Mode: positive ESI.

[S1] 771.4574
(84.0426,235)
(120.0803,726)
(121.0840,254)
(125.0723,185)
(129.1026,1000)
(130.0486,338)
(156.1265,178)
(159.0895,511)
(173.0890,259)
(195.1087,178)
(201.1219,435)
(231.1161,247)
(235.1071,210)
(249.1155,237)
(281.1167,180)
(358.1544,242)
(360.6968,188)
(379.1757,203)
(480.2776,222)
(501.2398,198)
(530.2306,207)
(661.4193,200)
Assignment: Formula: undetermined. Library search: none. Observed at 4.0 min.

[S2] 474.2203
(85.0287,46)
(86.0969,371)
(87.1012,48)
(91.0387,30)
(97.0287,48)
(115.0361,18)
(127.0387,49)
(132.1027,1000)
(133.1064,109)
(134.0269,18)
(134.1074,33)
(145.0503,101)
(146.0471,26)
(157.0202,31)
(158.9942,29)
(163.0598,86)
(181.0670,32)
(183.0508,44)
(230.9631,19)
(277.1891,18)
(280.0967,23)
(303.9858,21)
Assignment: Ion formula probably C18H36NO13+. Another ion of the same compound would help confirm this. Confidence 0.57. Observed at 0.4 min.
Peaks:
183.0508 C5H11O7+
163.0598 C6H11O5+
145.0503 C6H9O4+
132.1027 C6H14NO2+
127.0387 C6H7O3+
97.0287 C5H5O2+
86.0969 C5H12N+
85.0287 C4H5O2+

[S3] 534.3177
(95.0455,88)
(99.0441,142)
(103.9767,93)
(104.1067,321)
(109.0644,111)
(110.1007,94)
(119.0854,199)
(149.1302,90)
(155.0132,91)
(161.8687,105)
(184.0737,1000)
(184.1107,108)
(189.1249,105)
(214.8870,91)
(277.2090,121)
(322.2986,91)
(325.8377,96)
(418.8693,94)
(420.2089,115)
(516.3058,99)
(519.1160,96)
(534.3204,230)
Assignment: Tentatively the lipid PC 18:2 (C26H48NO8P, [M+H]+). Confidence 0.61. Observed at 5.6 min.
Peaks:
534.3204 precursor
516.3058 C26H47NO7P+
184.0737 C5H15NO4P+
119.0854 C9H11+
109.0644 C7H9O+
104.1067 C5H14NO+
99.0441 C5H7O2+

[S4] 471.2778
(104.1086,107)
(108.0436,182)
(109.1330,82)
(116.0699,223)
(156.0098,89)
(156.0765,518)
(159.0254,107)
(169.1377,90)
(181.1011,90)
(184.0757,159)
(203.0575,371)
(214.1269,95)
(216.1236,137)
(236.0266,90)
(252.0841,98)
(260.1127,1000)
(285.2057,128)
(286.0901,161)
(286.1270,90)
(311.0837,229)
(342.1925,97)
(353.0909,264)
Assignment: Low-mass fragments fit 116.0699 C5H10NO2+, 104.1086 C5H14NO+. Formula: undetermined. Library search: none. Observed at 3.3 min.

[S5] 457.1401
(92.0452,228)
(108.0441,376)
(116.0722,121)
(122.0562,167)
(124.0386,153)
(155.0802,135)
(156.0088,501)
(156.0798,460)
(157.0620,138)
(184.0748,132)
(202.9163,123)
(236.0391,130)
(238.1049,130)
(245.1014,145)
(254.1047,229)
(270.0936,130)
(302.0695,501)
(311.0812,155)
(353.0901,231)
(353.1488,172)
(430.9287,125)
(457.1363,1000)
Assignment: Ion C18H25N4O8S+, likely [M+H]+ of C18H24N4O8S; structure open. Likely class: Benzene and substituted derivatives. This scan alone may not settle the call. Confidence 0.86. Observed at 3.7 min.
Structure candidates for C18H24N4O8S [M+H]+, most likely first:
COc1cc(NS(=O)(=O)c2ccc(NC3OC(C)C(O)C(O)C3O)cc2)nc(OC)n1 (in silico) 17%
not listed 83%
Peaks:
457.1363 precursor
311.0812 C12H15N4O4S+
238.1049 C7H16N3O6+
157.0620 C6H9N2O3+
156.0798 C11H10N+
155.0802 C7H11N2O2+
124.0386 C6H6NO2+
116.0722 C5H10NO2+
108.0441 C6H6NO+

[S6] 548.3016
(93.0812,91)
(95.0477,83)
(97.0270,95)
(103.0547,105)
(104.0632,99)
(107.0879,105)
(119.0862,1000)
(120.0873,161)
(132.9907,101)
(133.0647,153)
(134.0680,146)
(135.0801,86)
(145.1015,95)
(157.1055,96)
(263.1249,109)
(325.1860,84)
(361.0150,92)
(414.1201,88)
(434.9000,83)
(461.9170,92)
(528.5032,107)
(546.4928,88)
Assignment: Low-mass fragments fit 119.0862 C9H11+, 103.0547 C8H7+. Formula: undetermined. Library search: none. Observed at 8.4 min.

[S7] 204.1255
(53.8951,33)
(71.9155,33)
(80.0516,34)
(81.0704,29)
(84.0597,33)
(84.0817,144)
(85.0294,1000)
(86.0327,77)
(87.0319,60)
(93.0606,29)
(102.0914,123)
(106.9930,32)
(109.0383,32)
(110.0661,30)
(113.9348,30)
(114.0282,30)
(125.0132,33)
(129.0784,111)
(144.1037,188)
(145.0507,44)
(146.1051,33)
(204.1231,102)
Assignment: [M]+ of C9H18NO4; a weak lead is Acetylcarnitine, CC(=O)OC(CC(=O)O)C[N+](C)(C)C or something close to it. Confidence 0.61. Observed at 0.4 min.
Structure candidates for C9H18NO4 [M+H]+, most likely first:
Acetylcarnitine, CC(=O)OC(CC(=O)O)C[N+](C)(C)C 30%
not listed 70%
Peaks:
204.1231 precursor
145.0507 C6H9O4+
144.1037 C7H14NO2+
102.0914 C5H12NO+
85.0294 C4H5O2+
84.0817 C5H10N+

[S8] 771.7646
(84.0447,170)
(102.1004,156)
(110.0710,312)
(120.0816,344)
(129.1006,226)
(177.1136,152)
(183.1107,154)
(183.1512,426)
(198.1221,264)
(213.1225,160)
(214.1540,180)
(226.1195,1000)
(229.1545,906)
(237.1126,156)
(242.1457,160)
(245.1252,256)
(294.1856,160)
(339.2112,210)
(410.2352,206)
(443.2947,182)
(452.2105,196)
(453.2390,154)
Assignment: Low-mass fragments fit 120.0816 C8H10N+, 84.0447 C4H6NO+. Formula: undetermined. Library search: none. Observed at 4.6 min.

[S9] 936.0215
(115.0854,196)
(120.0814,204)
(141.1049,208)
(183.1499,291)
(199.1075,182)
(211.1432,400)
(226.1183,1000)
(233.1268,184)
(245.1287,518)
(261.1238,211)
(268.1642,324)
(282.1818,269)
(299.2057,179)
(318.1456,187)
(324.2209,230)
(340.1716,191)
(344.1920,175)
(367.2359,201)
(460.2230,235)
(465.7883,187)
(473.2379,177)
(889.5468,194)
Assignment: Low-mass fragments fit 120.0814 C8H10N+, 115.0854 C5H11N2O+. Formula: undetermined. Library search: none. Observed at 4.6 min.

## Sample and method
Species: Homo sapiens
MS platform: maXis
Run details: material: breast milk; method: RPLC positive mode, maXis impact HD
Dataset: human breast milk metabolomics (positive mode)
